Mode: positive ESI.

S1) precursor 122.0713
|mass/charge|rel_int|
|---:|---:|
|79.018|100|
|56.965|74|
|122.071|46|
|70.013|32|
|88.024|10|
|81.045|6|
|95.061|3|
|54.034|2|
Ion formula probably C6H8N3+. The call may need more than this one scan. Much of the strong signal is not assigned to this ion. RT = 6.3 min

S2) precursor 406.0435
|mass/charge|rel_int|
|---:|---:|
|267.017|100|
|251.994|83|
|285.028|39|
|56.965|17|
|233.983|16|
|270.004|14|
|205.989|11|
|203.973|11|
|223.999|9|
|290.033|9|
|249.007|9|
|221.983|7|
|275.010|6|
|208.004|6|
Likely metal adduct ion. Confidence 0.78. RT = 6.7 min

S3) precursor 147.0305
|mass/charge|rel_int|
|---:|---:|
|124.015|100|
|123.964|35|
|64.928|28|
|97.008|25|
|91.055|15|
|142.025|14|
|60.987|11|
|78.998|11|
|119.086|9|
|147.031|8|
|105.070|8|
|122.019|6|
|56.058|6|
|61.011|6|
Formula: undetermined. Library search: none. RT = 6.0 min

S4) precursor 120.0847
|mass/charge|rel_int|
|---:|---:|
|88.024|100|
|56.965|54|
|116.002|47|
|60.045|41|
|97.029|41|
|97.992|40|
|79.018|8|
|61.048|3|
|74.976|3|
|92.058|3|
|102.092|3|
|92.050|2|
Formula: undetermined. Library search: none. RT = 6.3 min

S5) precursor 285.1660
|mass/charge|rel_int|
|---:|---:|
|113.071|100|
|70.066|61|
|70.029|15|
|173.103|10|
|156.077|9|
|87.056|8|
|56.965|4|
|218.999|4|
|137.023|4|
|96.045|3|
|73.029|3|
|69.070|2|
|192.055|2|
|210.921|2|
Low-mass fragments fit 173.103 C6H13N4O2+, 156.077 C6H10N3O2+, 70.066 C4H8N+, 70.029 C3H4NO+. Candidate ion formulas, none certain: C11H21N6O3+ (70% of fragment height). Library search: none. RT = 5.6 min

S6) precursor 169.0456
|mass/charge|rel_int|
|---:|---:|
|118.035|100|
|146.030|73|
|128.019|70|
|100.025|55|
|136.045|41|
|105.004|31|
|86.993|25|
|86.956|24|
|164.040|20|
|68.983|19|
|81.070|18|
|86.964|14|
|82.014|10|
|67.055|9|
Reads as magnesium adduct ion (MgC5H9N2O3+). Confidence 0.85. RT = 5.9 min

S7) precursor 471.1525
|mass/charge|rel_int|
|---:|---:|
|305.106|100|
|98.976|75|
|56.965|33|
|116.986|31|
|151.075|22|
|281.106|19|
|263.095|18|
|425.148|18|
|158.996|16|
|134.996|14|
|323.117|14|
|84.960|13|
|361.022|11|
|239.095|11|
Formula: undetermined. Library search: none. RT = 6.8 min

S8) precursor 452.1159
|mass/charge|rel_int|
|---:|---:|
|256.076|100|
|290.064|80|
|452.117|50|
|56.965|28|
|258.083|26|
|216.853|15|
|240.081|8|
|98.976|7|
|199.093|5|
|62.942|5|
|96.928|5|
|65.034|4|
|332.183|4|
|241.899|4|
Ion formula probably C16H31KNO7S2+. Another ion of the same compound would help confirm this. RT = 5.7 min

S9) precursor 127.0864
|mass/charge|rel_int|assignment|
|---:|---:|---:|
|85.077|100|C4H9N2+ (loss of C2H2O)|
|127.087|30|precursor|
|81.045|28|C4H5N2+ (loss of C2H6O)|
|81.070|26||
|84.045|24|C4H6NO+ (loss of C2H5N)|
|82.066|17|C5H8N+ (loss of CH3NO)|
|85.051|15||
|109.029|14||
|56.050|12|C3H6N+ (loss of C3H5NO)|
|84.015|10||
|79.055|10||
|99.092|10|C5H11N2+ (loss of CO)|
|75.010|10||
|53.039|9|C4H5+ (loss of C2H6N2O)|
C6H11N2O+; most likely C6H10N2O as [M+H]+. No structure assigned. Confidence 0.79. RT = 5.3 min

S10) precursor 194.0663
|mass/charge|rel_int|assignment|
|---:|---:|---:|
|69.070|100|C5H9+ (loss of C2H7NOS2)|
|96.081|98|C6H10N+ (loss of CH6OS2)|
|79.055|64|C6H7+ (loss of CH9NOS2)|
|146.063|56|C6H12NOS+ (loss of CH4S)|
|71.991|48|C2H2NS+ (loss of C5H14OS)|
|61.011|41|C2H5S+ (loss of C5H11NOS)|
|55.055|40|C4H7+ (loss of C3H9NOS2)|
|113.042|33|C6H9S+ (loss of CH7NOS)|
|80.983|29|CH5S2+ (loss of C6H11NO)|
|130.017|26||
|82.934|24||
|67.055|23|C5H7+ (loss of C2H9NOS2)|
|135.044|23||
|170.973|18||
Ion formula probably C7H16NOS2+. Confidence 0.57. RT = 6.5 min.
Structure candidates for C7H15NOS2 [M+H]+, most likely first: N-hydroxy-6-methylsulfanylhexanethioamide, CSCCCCCC(=S)NO 0.06 | CSCCCCCC(=N)SO (in silico) 0.06 | other 0.88

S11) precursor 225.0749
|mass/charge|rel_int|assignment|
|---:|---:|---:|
|91.055|100|C7H7+ benzyl/tropylium|
|207.065|100|C11H11O4+ (loss of H2O)|
|175.039|84|C10H7O3+ (loss of CH6O2)|
|119.049|60|C8H7O+ (loss of C3H6O4)|
|101.950|52||
|147.044|51|C9H7O2+ coumaroyl acylium|
|119.960|26||
|149.023|24|C8H5O3+ (loss of C3H8O2)|
|192.041|21||
|137.971|19||
|65.039|19|C5H5+ (loss of C6H8O5)|
|118.041|18|C8H6O+•|
|160.987|17||
|207.076|15||
[M+H]+ of C11H12O5, probably Sinapic acid, COc1cc(C=CC(=O)O)cc(OC)c1O. Class: Cinnamic acids and derivatives. Confidence 0.77. RT = 5.6 min.
Structure candidates for C11H12O5 [M+H]+, most likely first: Sinapic acid, COc1cc(C=CC(=O)O)cc(OC)c1O 0.77 | 3-(4-hydroxy-2,5-dimethoxyphenyl)prop-2-enoic acid, COc1cc(C=CC(=O)O)c(OC)cc1O 0.03 | other 0.20

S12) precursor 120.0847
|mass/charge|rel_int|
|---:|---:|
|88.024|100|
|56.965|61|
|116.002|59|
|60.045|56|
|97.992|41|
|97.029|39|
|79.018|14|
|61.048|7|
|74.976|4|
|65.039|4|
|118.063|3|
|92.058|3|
Formula: undetermined. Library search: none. RT = 6.8 min

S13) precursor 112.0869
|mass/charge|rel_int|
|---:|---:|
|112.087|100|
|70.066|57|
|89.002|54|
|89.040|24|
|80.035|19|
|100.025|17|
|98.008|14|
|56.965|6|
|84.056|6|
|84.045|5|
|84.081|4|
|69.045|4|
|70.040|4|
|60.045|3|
Composition C5H10N3+; not identified further. Possibly formed in the source. RT = 6.4 min

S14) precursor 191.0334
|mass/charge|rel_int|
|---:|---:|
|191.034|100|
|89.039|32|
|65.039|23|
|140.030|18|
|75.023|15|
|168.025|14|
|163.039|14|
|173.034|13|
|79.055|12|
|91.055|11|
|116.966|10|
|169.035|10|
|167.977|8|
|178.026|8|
C10H7O4+; most likely C10H6O4 as [M+H]+. No structure assigned. RT = 5.4 min

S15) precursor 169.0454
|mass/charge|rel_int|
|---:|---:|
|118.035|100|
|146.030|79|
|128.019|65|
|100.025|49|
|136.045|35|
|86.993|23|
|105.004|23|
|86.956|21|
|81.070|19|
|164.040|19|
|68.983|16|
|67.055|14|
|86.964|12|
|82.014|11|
Reads as magnesium adduct ion (MgC5H9N2O3+). Confidence 0.85. RT = 6.3 min

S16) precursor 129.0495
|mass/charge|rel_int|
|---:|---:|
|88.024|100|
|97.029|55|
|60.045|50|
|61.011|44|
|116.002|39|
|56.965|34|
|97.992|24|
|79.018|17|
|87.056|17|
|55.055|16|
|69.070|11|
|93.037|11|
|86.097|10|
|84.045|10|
Low-mass fragments fit 69.070 C5H9+, 55.055 C4H7+. Formula: undetermined. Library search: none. RT = 6.4 min

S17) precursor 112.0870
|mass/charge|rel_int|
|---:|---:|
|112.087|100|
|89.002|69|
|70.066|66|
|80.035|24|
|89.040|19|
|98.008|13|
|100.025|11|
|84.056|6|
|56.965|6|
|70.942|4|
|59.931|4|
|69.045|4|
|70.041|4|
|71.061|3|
Ion formula probably C5H10N3+. Possibly formed in the source. RT = 5.4 min

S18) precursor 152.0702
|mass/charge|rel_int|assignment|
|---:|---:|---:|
|110.060|100|C6H8NO+ (loss of C2H2O)|
|152.071|71|precursor|
|88.024|60||
|79.018|50|C5H3O+ (loss of C3H7NO)|
|56.965|40||
|129.020|37||
|110.072|34||
|101.026|30||
|88.005|25||
|83.061|24||
|106.004|22||
|87.994|20||
|60.045|16|C2H6NO+ (loss of C6H4O)|
|111.044|13|C6H7O2+ (loss of C2H3N)|
C8H10NO2+; most likely C8H9NO2 as [M+H]+. No structure assigned. Confidence 0.77. RT = 5.4 min.
Structure candidates for C8H9NO2 [M+H]+, most likely first: Acetaminophen, CC(=O)Nc1ccc(O)cc1 0.24 | other 0.76

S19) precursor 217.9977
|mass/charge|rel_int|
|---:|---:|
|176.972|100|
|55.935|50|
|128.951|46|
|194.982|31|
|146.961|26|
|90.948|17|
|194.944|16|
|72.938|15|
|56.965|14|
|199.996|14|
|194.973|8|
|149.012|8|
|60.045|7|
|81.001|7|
Likely inorganic or metal-containing ion. Confidence 0.80. RT = 5.4 min

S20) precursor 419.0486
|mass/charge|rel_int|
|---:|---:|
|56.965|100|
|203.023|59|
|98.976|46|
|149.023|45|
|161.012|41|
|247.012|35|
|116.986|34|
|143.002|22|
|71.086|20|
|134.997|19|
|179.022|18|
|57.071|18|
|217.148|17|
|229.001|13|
Low-mass fragments fit 71.086 C5H11+, 57.071 C4H9+. Formula: undetermined. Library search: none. RT = 5.4 min

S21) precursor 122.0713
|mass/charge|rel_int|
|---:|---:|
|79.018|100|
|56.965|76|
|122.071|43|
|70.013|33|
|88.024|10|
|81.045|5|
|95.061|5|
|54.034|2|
Ion formula probably C6H8N3+. The call may need more than this one scan. Much of the strong signal is not assigned to this ion. RT = 6.9 min

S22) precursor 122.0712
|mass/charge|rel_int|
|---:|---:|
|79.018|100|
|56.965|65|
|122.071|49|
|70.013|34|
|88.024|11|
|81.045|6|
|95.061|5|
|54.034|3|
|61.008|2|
Ion formula probably C6H8N3+. The call may need more than this one scan. Much of the strong signal is not assigned to this ion. RT = 5.8 min

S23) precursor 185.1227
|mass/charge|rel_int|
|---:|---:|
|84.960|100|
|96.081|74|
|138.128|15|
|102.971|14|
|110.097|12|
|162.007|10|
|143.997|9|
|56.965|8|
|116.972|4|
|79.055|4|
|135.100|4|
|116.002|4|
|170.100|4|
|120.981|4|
Low-mass fragments fit 138.128 C9H16N+, 110.097 C7H12N+. Formula: undetermined. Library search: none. RT = 5.8 min

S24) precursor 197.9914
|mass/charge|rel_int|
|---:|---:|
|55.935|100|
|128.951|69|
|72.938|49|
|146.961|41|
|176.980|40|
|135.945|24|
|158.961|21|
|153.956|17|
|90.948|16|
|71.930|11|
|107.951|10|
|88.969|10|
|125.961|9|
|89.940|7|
Likely inorganic or metal-containing ion. Confidence 0.80. RT = 5.4 min

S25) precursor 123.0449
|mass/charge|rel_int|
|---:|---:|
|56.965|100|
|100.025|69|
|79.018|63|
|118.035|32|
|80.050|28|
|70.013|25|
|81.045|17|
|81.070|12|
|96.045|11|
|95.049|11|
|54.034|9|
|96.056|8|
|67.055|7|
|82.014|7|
Mass differences fit CO to 95.049. Low-mass fragments fit 95.049 C6H7O+, 81.045 C4H5N2+, 79.018 C5H3O+, 67.055 C5H7+, 54.034 C3H4N+. Formula: undetermined. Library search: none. RT = 5.9 min

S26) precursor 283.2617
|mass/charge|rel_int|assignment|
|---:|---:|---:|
|81.070|100|C6H9+|
|146.060|98||
|283.263|86|precursor|
|95.086|85|C7H11+ (loss of C11H24O2)|
|55.055|84|C4H7+|
|69.070|82|C5H9+|
|67.055|69|C5H7+|
|109.102|46|C8H13+ (loss of C10H22O2)|
|83.086|40|C6H11+|
|93.070|33|C7H9+ (loss of C11H26O2)|
|57.071|31|C4H9+|
|79.055|30|C6H7+|
|98.976|26||
|97.102|25|C7H13+ (loss of C11H22O2)|
C18H35O2+; most likely C18H34O2 as [M+H]+. No structure assigned. Confidence 0.78. RT = 5.5 min

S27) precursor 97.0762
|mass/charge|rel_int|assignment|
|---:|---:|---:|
|97.076|100|precursor|
|69.045|16|C3H5N2+ (loss of C2H4)|
|56.050|14|C3H6N+ (loss of C2H3N)|
|70.066|4|C4H8N+ (loss of HCN)|
|70.029|3||
|80.014|3||
|69.034|3||
|80.050|3|C5H6N+ (loss of NH3)|
|70.040|2||
|82.053|1||
|79.055|1||
|55.055|1|C4H7+ (loss of CH2N2)|
|55.019|1||
|53.039|1|C4H5+ (loss of CH4N2)|
Ion formula probably C5H9N2+. Confidence 0.85. RT = 5.3 min

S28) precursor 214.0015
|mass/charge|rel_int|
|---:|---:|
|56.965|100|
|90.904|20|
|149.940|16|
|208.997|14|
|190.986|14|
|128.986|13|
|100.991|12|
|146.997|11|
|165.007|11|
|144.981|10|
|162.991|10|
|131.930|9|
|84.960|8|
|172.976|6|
Likely inorganic or metal-containing ion. Confidence 0.80. RT = 6.7 min

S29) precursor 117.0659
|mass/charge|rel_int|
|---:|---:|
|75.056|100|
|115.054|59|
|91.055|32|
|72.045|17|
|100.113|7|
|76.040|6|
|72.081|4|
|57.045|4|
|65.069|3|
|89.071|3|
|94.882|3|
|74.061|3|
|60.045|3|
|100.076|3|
Mass differences fit C2H2O to 75.056, CH3NO to 72.045. Low-mass fragments fit 76.040 C2H6NO2+, 75.056 C2H7N2O+, 72.045 C3H6NO+. Formula: undetermined. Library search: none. RT = 7.0 min

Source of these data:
Organism: Arabidopsis thaliana
Acquired on: Q Exactive
Study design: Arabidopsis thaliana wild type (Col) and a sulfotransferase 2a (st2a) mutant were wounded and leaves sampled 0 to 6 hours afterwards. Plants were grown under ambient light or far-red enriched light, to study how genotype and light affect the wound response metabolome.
Sample metadata: setting: ambient light; treatment: wounding; genotype: wild type (Col); time: 0 h after wounding; material: leaves; extract: methanol-water (1:1); method: C18 reverse phase, positive ESI, Q Exactive
Title: Athaliana WT mutant 0-6h positive mode
Accession: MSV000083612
